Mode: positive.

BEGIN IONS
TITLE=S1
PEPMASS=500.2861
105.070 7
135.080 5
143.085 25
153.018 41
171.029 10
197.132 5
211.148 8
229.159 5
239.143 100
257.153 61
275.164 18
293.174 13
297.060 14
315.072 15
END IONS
Best ion formula, uncertain: C25H42NO9+. (p = 0.51). Elutes at 3.6 min.
Assigned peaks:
  105.070: C8H9+
  135.080: C9H11O+
  143.085: C11H11+
  153.018: C7H5O4+
  171.029: C7H7O5+
  197.132: C15H17+
  211.148: C16H19+
  229.159: C16H21O+
  239.143: C17H19O+
  257.153: C17H21O2+
  275.164: C17H23O3+
  293.174: C17H25O4+
  315.072: C13H15O9+

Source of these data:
Organism or sample type: Euphorbia tirucalli
Instrument: Orbitrap Fusion
Study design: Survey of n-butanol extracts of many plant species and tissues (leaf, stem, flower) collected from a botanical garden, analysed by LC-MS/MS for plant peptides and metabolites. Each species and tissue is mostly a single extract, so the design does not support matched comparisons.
Setting: botanical garden, adult live plants
Material: leaf
Data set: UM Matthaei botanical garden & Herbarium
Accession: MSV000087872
